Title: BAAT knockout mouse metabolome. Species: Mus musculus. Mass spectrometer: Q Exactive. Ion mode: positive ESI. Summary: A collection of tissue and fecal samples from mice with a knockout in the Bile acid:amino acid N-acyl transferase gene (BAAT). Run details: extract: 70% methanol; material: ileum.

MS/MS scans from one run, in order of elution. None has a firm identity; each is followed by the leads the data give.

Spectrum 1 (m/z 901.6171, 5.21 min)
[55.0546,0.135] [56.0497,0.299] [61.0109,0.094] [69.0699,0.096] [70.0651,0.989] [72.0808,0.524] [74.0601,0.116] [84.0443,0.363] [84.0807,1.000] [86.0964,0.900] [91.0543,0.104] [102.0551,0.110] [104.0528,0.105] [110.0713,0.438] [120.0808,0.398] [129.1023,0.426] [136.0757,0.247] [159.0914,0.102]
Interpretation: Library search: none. No confident formula. Fragments with one fitting formula: 159.0914 C10H11N2+, 136.0757 C8H10NO+, 129.1023 C6H13N2O+, 120.0808 C8H10N+, 110.0713 C5H8N3+, 102.0551 C4H8NO2+, 91.0543 C7H7+, 86.0964 C5H12N+, 84.0807 C5H10N+, 84.0443 C4H6NO+, 74.0601 C3H8NO+, 72.0808 C4H10N+, 70.0651 C4H8N+, 69.0699 C5H9+, 56.0497 C3H6N+, 55.0546 C4H7+.

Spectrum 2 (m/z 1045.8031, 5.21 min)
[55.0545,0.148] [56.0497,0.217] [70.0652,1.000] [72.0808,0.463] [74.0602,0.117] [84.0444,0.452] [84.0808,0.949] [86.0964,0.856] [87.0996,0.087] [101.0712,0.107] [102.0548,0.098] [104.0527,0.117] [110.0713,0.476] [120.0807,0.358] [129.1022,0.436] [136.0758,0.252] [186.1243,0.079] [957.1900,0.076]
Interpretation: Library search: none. No confident formula. Fragments with one fitting formula: 136.0758 C8H10NO+, 129.1022 C6H13N2O+, 120.0807 C8H10N+, 110.0713 C5H8N3+, 102.0548 C4H8NO2+, 101.0712 C4H9N2O+, 86.0964 C5H12N+, 84.0808 C5H10N+, 84.0444 C4H6NO+, 74.0602 C3H8NO+, 72.0808 C4H10N+, 70.0652 C4H8N+, 56.0497 C3H6N+, 55.0545 C4H7+.

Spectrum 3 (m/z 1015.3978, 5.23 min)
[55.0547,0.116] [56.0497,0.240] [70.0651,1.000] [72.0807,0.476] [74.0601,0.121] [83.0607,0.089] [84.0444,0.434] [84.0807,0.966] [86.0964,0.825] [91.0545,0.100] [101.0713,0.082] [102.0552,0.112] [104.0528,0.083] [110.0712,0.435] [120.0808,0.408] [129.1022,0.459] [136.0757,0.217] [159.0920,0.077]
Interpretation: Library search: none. No confident formula. Fragments with one fitting formula: 159.0920 C10H11N2+, 136.0757 C8H10NO+, 129.1022 C6H13N2O+, 120.0808 C8H10N+, 110.0712 C5H8N3+, 102.0552 C4H8NO2+, 101.0713 C4H9N2O+, 91.0545 C7H7+, 86.0964 C5H12N+, 84.0807 C5H10N+, 84.0444 C4H6NO+, 83.0607 C4H7N2+, 74.0601 C3H8NO+, 72.0807 C4H10N+, 70.0651 C4H8N+, 56.0497 C3H6N+, 55.0547 C4H7+.

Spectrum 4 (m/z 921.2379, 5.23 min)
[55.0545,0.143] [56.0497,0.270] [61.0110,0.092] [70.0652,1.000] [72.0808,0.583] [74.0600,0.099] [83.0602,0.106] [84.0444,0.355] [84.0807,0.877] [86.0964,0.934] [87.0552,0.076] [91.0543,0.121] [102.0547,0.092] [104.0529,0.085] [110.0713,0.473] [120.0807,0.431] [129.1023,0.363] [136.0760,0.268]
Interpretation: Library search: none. No confident formula. Fragments with one fitting formula: 136.0760 C8H10NO+, 129.1023 C6H13N2O+, 120.0807 C8H10N+, 110.0713 C5H8N3+, 102.0547 C4H8NO2+, 91.0543 C7H7+, 87.0552 C3H7N2O+, 86.0964 C5H12N+, 84.0807 C5H10N+, 84.0444 C4H6NO+, 83.0602 C4H7N2+, 74.0600 C3H8NO+, 72.0808 C4H10N+, 70.0652 C4H8N+, 56.0497 C3H6N+, 55.0545 C4H7+.

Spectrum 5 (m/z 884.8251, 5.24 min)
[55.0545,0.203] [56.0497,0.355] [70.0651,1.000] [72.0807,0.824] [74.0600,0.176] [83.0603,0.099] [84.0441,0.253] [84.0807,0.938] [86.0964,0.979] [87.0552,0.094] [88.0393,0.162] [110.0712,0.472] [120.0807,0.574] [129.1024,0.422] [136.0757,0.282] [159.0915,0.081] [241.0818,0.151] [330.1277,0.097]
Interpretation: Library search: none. No confident formula. Fragments with one fitting formula: 159.0915 C10H11N2+, 136.0757 C8H10NO+, 129.1024 C6H13N2O+, 120.0807 C8H10N+, 110.0712 C5H8N3+, 88.0393 C3H6NO2+, 87.0552 C3H7N2O+, 86.0964 C5H12N+, 84.0807 C5H10N+, 84.0441 C4H6NO+, 83.0603 C4H7N2+, 74.0600 C3H8NO+, 72.0807 C4H10N+, 70.0651 C4H8N+, 56.0497 C3H6N+, 55.0545 C4H7+.

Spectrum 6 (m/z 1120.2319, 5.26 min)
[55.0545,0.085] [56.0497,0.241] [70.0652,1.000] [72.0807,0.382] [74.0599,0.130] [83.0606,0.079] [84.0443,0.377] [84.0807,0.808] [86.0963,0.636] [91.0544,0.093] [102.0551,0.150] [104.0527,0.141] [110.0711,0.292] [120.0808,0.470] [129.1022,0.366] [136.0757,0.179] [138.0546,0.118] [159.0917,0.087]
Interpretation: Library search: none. No confident formula. Fragments with one fitting formula: 159.0917 C10H11N2+, 138.0546 C7H8NO2+, 136.0757 C8H10NO+, 129.1022 C6H13N2O+, 120.0808 C8H10N+, 110.0711 C5H8N3+, 102.0551 C4H8NO2+, 91.0544 C7H7+, 86.0963 C5H12N+, 84.0807 C5H10N+, 84.0443 C4H6NO+, 83.0606 C4H7N2+, 74.0599 C3H8NO+, 72.0807 C4H10N+, 70.0652 C4H8N+, 56.0497 C3H6N+, 55.0545 C4H7+.

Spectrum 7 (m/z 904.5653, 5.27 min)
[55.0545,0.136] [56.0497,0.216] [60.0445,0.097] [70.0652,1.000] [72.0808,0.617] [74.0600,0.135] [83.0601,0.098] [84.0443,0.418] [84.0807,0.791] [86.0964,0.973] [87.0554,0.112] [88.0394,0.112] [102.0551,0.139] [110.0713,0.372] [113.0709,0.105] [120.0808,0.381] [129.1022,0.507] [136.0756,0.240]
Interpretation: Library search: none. No confident formula. Fragments with one fitting formula: 136.0756 C8H10NO+, 129.1022 C6H13N2O+, 120.0808 C8H10N+, 113.0709 C5H9N2O+, 110.0713 C5H8N3+, 102.0551 C4H8NO2+, 88.0394 C3H6NO2+, 87.0554 C3H7N2O+, 86.0964 C5H12N+, 84.0807 C5H10N+, 84.0443 C4H6NO+, 83.0601 C4H7N2+, 74.0600 C3H8NO+, 72.0808 C4H10N+, 70.0652 C4H8N+, 60.0445 C2H6NO+, 56.0497 C3H6N+, 55.0545 C4H7+.

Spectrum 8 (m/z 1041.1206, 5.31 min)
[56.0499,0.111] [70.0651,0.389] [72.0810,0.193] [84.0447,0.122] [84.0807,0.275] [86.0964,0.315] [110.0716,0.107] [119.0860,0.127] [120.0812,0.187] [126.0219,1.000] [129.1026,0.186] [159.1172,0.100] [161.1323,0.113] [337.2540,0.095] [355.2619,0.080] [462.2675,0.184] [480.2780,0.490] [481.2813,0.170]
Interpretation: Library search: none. No confident formula. Fragments with one fitting formula: 161.1323 C12H17+, 159.1172 C12H15+, 129.1026 C6H13N2O+, 120.0812 C8H10N+, 119.0860 C9H11+, 110.0716 C5H8N3+, 86.0964 C5H12N+, 84.0807 C5H10N+, 84.0447 C4H6NO+, 72.0810 C4H10N+, 70.0651 C4H8N+, 56.0499 C3H6N+.

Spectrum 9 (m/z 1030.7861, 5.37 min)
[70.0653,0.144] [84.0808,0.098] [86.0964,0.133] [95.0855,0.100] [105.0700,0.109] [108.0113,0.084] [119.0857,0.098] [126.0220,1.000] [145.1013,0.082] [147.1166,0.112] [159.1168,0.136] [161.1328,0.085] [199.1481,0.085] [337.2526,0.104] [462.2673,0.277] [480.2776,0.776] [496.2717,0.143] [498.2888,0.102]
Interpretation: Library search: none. No confident formula. Fragments with one fitting formula: 161.1328 C12H17+, 159.1168 C12H15+, 147.1166 C11H15+, 145.1013 C11H13+, 119.0857 C9H11+, 105.0700 C8H9+, 95.0855 C7H11+, 86.0964 C5H12N+, 84.0808 C5H10N+, 70.0653 C4H8N+.

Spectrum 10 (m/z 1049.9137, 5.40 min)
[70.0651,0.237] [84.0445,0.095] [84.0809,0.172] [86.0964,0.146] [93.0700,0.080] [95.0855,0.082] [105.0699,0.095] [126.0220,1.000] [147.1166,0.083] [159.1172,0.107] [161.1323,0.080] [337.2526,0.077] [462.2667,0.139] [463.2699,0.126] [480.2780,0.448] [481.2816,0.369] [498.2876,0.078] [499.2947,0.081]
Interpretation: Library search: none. No confident formula. Fragments with one fitting formula: 161.1323 C12H17+, 159.1172 C12H15+, 147.1166 C11H15+, 105.0699 C8H9+, 95.0855 C7H11+, 93.0700 C7H9+, 86.0964 C5H12N+, 84.0809 C5H10N+, 84.0445 C4H6NO+, 70.0651 C4H8N+.

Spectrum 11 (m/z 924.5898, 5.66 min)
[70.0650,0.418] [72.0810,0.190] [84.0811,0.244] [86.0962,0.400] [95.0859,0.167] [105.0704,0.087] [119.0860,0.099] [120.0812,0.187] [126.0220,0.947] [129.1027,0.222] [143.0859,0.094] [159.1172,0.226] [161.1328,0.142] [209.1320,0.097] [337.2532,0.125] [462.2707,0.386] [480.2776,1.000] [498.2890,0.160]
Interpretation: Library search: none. No confident formula. Fragments with one fitting formula: 161.1328 C12H17+, 159.1172 C12H15+, 143.0859 C11H11+, 129.1027 C6H13N2O+, 120.0812 C8H10N+, 119.0860 C9H11+, 105.0704 C8H9+, 95.0859 C7H11+, 86.0962 C5H12N+, 84.0811 C5H10N+, 72.0810 C4H10N+, 70.0650 C4H8N+.

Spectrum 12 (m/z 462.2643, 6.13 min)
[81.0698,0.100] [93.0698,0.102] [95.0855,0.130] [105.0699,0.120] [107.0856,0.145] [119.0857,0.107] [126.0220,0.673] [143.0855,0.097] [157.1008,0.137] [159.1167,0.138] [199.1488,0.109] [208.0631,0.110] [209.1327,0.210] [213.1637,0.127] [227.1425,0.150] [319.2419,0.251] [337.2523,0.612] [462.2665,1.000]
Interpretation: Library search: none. No confident formula. Fragments with one fitting formula: 159.1167 C12H15+, 157.1008 C12H13+, 143.0855 C11H11+, 119.0857 C9H11+, 107.0856 C8H11+, 105.0699 C8H9+, 95.0855 C7H11+, 93.0698 C7H9+, 81.0698 C6H9+.

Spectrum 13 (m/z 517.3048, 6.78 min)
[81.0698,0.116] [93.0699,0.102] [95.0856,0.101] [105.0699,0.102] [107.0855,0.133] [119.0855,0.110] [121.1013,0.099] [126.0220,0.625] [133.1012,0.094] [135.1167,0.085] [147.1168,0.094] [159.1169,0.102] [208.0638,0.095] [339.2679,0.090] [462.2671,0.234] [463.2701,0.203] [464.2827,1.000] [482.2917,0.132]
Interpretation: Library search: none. No confident formula. Fragments with one fitting formula: 159.1169 C12H15+, 147.1168 C11H15+, 135.1167 C10H15+, 133.1012 C10H13+, 121.1013 C9H13+, 119.0855 C9H11+, 107.0855 C8H11+, 105.0699 C8H9+, 95.0856 C7H11+, 93.0699 C7H9+, 81.0698 C6H9+.

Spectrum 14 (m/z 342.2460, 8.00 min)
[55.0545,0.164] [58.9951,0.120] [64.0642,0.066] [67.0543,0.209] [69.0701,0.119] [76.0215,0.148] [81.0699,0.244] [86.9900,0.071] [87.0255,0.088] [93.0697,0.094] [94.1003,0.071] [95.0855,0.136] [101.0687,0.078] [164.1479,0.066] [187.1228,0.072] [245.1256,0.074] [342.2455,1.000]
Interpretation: Ion formula probably C19H36NO2S+.
Peak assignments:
- 342.2455: C19H36NO2S+ precursor
- 95.0855: C7H11+
- 93.0697: C7H9+
- 87.0255: C4H7S+
- 86.9900: C3H3OS+
- 81.0699: C6H9+
- 76.0215: C2H6NS+
- 69.0701: C5H9+
- 67.0543: C5H7+
- 58.9951: C2H3S+
- 55.0545: C4H7+

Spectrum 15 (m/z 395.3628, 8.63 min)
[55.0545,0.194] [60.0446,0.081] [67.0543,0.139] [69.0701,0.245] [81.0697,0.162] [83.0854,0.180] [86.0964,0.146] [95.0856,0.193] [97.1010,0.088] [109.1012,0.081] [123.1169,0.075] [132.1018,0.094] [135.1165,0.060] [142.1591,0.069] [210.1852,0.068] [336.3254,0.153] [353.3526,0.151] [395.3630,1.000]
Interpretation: Ion formula probably C24H47N2O2+.
Peak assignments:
- 395.3630: C24H47N2O2+ precursor
- 353.3526: C22H45N2O+ (C2H2O lost)
- 336.3254: C22H42NO+ (C2H5NO lost)
- 210.1852: C13H24NO+
- 142.1591: C9H20N+
- 135.1165: C10H15+
- 132.1018: C6H14NO2+
- 123.1169: C9H15+
- 109.1012: C8H13+
- 97.1010: C7H13+
- 95.0856: C7H11+
- 86.0964: C5H12N+
- 83.0854: C6H11+
- 81.0697: C6H9+
- 69.0701: C5H9+
- 67.0543: C5H7+
- 60.0446: C2H6NO+
- 55.0545: C4H7+

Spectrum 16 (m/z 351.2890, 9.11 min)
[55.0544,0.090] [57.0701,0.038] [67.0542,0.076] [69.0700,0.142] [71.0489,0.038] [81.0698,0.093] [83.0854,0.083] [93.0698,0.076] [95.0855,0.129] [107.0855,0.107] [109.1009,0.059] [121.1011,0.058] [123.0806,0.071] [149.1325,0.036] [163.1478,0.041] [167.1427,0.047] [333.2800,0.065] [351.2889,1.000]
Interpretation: Tentatively 3,4-Dimethyl-5-pentyl-2-furanundecanoic acid, CCCCCc1oc(CCCCCCCCCCC(=O)O)c(C)c1C or a related isomer (C22H38O3, [M+H]+).
Chance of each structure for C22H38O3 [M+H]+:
- 3,4-Dimethyl-5-pentyl-2-furanundecanoic acid, CCCCCc1oc(CCCCCCCCCCC(=O)O)c(C)c1C: 0.60
- other: 0.40
Peak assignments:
- 351.2889: C22H39O3+ precursor
- 333.2800: C22H37O2+ (H2O lost)
- 167.1427: C11H19O+
- 163.1478: C12H19+
- 149.1325: C11H17+
- 123.0806: C8H11O+
- 121.1011: C9H13+
- 109.1009: C8H13+
- 107.0855: C8H11+
- 95.0855: C7H11+
- 93.0698: C7H9+
- 83.0854: C6H11+
- 81.0698: C6H9+
- 71.0489: C4H7O+
- 69.0700: C5H9+
- 67.0542: C5H7+
- 57.0701: C4H9+
- 55.0544: C4H7+
